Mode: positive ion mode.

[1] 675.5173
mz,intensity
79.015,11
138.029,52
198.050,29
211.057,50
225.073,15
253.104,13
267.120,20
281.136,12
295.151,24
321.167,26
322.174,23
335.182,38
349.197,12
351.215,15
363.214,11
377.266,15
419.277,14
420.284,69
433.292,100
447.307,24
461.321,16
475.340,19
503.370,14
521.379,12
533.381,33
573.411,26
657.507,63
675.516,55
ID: Mass differences fit H2O to 657.507. Tentative formulas, best first: C39H72NaO7+ 0.75. The first would be C39H72O7 as [M+Na]+. If C39H72NaO7+: fragment formulas: 657.507 C39H70NaO6+, 573.411 C33H58NaO6+, 533.381 C30H54NaO6+, 521.379 C29H54NaO6+, 503.370 C29H52NaO5+, 475.340 C27H48NaO5+, 447.307 C25H44NaO5+, 433.292 C24H42NaO5+, 419.277 C23H40NaO5+, 377.266 C21H38NaO4+, 363.214 C19H32NaO5+, 349.197 C18H30NaO5+, 335.182 C17H28NaO5+, 321.167 C16H26NaO5+, 295.151 C14H24NaO5+, 281.136 C13H22NaO5+, 267.120 C12H20NaO5+, 253.104 C11H18NaO5+, 225.073 C9H14NaO5+, 211.057 C8H12NaO5+, 79.015 C3H4NaO+. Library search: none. It comes off at 16.3 min.

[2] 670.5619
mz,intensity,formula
67.054,12,C5H7+
71.084,12,
81.070,39,C6H9+
93.069,11,
95.085,53,C7H11+
109.101,19,C8H13+
119.085,8,C9H11+
123.115,9,
135.080,12,C9H11O+
135.115,7,
137.096,14,C9H13O+
137.134,13,
151.110,7,
161.131,7,
175.148,8,C13H19+
263.240,7,
264.244,8,
265.254,10,
317.209,8,C20H29O3+
323.259,8,C20H35O3+
325.272,8,
337.272,52,
339.290,100,C21H39O3+
353.267,10,C21H37O4+
433.295,7,
601.518,89,
601.765,9,
653.489,7,
ID: Best ion formula, uncertain: C39H76NO7+. It comes off at 16.4 min.

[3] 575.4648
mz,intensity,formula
51.023,18,C4H3+
53.037,16,
55.054,15,C4H7+
57.035,14,
57.070,54,C4H9+
67.055,6,
69.070,23,C5H9+
71.049,16,C4H7O+
71.084,16,
81.071,75,C6H9+
85.101,32,C6H13+
95.086,58,C7H11+
97.101,29,C7H13+
109.101,19,C8H13+
113.132,18,C8H17+
121.101,8,C9H13+
123.117,12,C9H15+
133.100,7,
147.116,22,C11H15+
161.131,7,C12H17+
175.149,18,
176.078,8,
177.160,6,
266.018,10,
313.275,6,
319.223,80,C18H32NaO3+
320.204,10,
575.465,100,precursor
ID: Best ion formula, uncertain: C34H64NaO5+. A better scan would help confirm this. Estimated probability 0.73. It comes off at 16.5 min.

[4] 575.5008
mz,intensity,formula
57.032,11,
57.070,46,C4H9+
67.038,8,
67.054,58,C5H7+
69.069,9,C5H9+
71.086,37,C5H11+
79.054,13,C6H7+
81.070,86,C6H9+
81.098,7,
83.085,65,C6H11+
84.089,17,
95.085,61,C7H11+
105.070,27,C8H9+
109.101,100,C8H13+
113.097,24,C7H13O+
119.086,8,C9H11+
123.117,11,C9H15+
133.100,11,
160.125,14,C12H16+•
161.131,10,
163.147,25,C12H19+
175.148,9,C13H19+
249.146,18,
311.258,11,C19H35O3+
319.224,28,
320.228,13,
507.367,9,
575.503,44,precursor
ID: Likely formula C37H68O5 ([M+H-H2O]+, ion C37H67O4+). Class: Glycerolipids. A better scan would help confirm this. Estimated probability 0.83. It comes off at 16.5 min.

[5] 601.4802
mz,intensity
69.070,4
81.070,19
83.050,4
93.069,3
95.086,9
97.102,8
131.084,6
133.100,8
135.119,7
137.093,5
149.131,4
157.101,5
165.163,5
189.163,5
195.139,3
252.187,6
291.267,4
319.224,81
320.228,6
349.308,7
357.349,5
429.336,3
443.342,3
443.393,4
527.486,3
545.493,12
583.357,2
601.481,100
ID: Small ions: 165.163 C12H21+, 157.101 C12H13+, 95.086 C7H11+, 83.050 C5H7O+, 81.070 C6H9+, 69.070 C5H9+. No confident formula. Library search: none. It comes off at 16.5 min.

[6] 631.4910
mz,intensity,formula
57.069,1,
71.084,1,
313.275,4,
319.224,39,C18H32NaO3+
320.227,1,
375.251,11,C21H36NaO4+
376.253,1,
631.491,100,precursor
ID: Best ion formula, uncertain: C37H68NaO6+. It comes off at 16.6 min.

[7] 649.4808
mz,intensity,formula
81.032,1,
110.069,1,
143.071,1,
185.058,1,
186.064,1,
204.112,6,
243.099,2,C13H16NaO3+
257.118,1,
271.130,2,C15H20NaO3+
291.264,1,C18H36NaO+
327.194,1,
355.218,1,
383.262,1,
393.353,1,C29H45+
408.282,1,
425.307,1,
440.369,1,
468.357,21,C29H49NaO3+•
469.362,3,
631.466,2,
649.481,100,precursor
ID: Best ion formula, uncertain: C40H66NaO5+. Estimated probability 0.66. It comes off at 16.6 min.

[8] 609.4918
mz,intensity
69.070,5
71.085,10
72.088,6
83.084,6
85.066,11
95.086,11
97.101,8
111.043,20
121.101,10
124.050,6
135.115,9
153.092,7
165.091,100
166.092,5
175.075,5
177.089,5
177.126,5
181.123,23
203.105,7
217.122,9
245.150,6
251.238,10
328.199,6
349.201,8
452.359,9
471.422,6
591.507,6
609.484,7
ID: Small ions: 121.101 C9H13+, 97.101 C7H13+, 95.086 C7H11+, 71.085 C5H11+. No confident formula. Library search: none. It comes off at 16.6 min.

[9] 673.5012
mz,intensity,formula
83.009,2,
85.101,3,
99.045,4,
111.080,4,
113.059,3,
313.272,4,
319.227,7,C20H31O3+
333.202,3,
361.236,6,
377.271,3,
393.239,3,
417.262,10,C23H38NaO5+
447.321,3,
499.411,3,
613.479,100,C37H66NaO5+
614.488,5,
673.502,54,precursor
ID: [M+Na]+ of C39H70O7; a weak lead is calamistrin B, CCCCCCCCCCCCC(O)C1CCC(C(CC(O)CCCCCCCCCCCCC2=CC(C)OC2=O)OC(C)=O)O1 or something close to it. Estimated probability 0.51. It comes off at 16.7 min.
Ranked candidates for C39H70O7 [M+Na]+: calamistrin B, CCCCCCCCCCCCC(O)C1CCC(C(CC(O)CCCCCCCCCCCCC2=CC(C)OC2=O)OC(C)=O)O1 13%; CCCCCCCCCCCCC(O)C1CCC(C(CC(O)CCCCCCCCCCCCC2=CC(=O)OC2C)OC(C)=O)O1 10%; CCCCCCCCCCCCCCC(O)C1CCC(C(CC(O)CCCCCCCCCCC2=CC(C)OC2=O)OC(C)=O)O1 5%; none of these 72%

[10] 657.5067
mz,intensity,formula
69.070,1,
83.085,1,
111.117,1,
121.024,1,
145.101,1,
243.209,1,
317.206,1,
319.225,24,C18H32NaO3+
340.293,1,
341.300,1,
373.236,1,
375.249,12,C21H36NaO4+
583.466,1,
657.506,100,precursor
ID: Best ion formula, uncertain: C39H70NaO6+. It comes off at 16.7 min.

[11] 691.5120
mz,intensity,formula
181.046,41,C7H10NaO4+
209.077,24,C9H14NaO4+
209.114,18,
235.094,24,C11H16NaO4+
240.060,77,
253.068,100,C10H14NaO6+
265.141,74,C13H22NaO4+
267.083,17,C11H16NaO6+
295.114,42,C13H20NaO6+
309.214,15,
321.235,22,
337.159,32,
337.235,26,C18H34NaO4+
338.170,26,
377.266,64,C21H38NaO4+
411.284,18,
449.287,47,C24H42NaO6+
450.285,41,
461.356,37,
479.352,17,
491.333,24,C27H48NaO6+
561.398,26,
613.473,16,
618.459,27,
631.491,26,
632.497,25,
673.504,23,
691.510,80,precursor
ID: Best ion formula, uncertain: C39H72NaO8+. This ion alone may not settle the call. Estimated probability 0.73. It comes off at 16.8 min.

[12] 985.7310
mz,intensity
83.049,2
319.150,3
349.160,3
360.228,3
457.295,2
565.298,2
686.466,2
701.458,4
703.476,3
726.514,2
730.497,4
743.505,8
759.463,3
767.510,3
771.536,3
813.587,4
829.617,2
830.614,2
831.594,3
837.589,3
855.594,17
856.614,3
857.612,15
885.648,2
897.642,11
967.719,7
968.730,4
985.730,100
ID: Mass differences fit H2O to 967.719. Small ions: 83.049 C5H7O+. No confident formula. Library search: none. It comes off at 16.8 min.

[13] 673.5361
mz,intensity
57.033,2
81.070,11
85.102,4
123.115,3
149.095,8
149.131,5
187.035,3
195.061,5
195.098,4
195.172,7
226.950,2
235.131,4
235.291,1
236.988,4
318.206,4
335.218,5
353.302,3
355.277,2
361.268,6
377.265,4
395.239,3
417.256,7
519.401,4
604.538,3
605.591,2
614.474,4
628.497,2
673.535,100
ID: Small ions: 81.070 C6H9+, 57.033 C3H5O+. No confident formula. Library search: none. It comes off at 17.0 min.

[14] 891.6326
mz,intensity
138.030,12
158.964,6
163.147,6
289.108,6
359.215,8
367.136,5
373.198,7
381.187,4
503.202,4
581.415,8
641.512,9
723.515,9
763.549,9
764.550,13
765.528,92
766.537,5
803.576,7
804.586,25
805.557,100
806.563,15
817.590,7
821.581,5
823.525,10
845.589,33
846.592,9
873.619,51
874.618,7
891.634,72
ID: Mass differences fit H2O to 873.619, C2H6O to 845.589. Small ions: 163.147 C12H19+, 138.030 C5H4N3O2+. No confident formula. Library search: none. It comes off at 17.0 min.

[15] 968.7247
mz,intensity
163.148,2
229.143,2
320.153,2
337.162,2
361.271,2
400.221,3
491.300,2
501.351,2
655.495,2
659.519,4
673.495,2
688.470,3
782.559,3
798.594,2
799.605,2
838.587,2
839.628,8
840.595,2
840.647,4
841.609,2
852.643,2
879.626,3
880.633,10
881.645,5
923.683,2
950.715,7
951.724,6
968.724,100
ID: Mass differences fit H2O to 950.715. Small ions: 163.148 C12H19+. No confident formula. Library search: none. It comes off at 17.0 min.

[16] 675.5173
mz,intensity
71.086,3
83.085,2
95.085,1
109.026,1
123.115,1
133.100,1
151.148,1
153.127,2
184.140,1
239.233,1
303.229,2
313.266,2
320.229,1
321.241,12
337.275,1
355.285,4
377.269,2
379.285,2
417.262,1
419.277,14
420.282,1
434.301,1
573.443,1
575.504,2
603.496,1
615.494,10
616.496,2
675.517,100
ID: Mass differences fit C2H4O2 to 615.494. Small ions: 95.085 C7H11+, 71.086 C5H11+. No confident formula. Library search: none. It comes off at 17.1 min.

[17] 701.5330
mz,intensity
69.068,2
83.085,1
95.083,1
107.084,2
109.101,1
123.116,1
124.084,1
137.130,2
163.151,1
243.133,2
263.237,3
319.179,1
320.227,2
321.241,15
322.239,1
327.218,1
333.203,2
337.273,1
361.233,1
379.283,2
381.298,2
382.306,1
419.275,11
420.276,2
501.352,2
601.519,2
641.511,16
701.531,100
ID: Mass differences fit C2H4O2 to 641.511. Small ions: 123.116 C9H15+, 109.101 C8H13+. No confident formula. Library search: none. It comes off at 17.1 min.

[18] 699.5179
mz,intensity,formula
95.086,2,C7H11+
99.043,2,C5H7O2+
115.112,1,
121.100,1,
153.126,1,
165.163,3,C12H21+
287.127,1,
301.215,2,C20H29O2+
319.224,31,C18H32NaO3+
320.223,1,
343.191,1,C21H27O4+
345.231,2,
359.216,1,
387.251,1,
395.277,1,
417.259,11,C23H38NaO5+
419.279,1,
431.279,1,
585.454,1,
617.516,1,
639.496,10,
640.568,1,
699.518,100,precursor
ID: Best ion formula, uncertain: C41H72NaO7+. It comes off at 17.1 min.

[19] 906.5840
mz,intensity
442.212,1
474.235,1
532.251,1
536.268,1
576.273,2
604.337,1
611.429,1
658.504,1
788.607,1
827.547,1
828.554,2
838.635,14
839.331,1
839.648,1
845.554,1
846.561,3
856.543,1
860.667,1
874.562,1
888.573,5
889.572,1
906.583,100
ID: Mass differences fit H2O to 888.573, C2H4O2 to 846.561. No confident formula. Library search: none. It comes off at 17.2 min.

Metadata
Organism or sample type: Austrobuxus carunculatus
Preparation in this study: Fruit extracted with ethyl acetate; Agilent 6540 Q-TOF LC-MS/MS, DDA, positive ionisation.
Study design: Ethyl acetate extract of Austrobuxus carunculatus fruit was analysed by data-dependent LC-MS/MS in positive ionisation mode for natural product profiling. No comparison groups are defined.
Run details: material: fruit; method: Agilent 6540 Q-TOF, DDA, positive mode; extract: ethyl acetate
Dataset: Austrobuxus carunculatus submission
MassIVE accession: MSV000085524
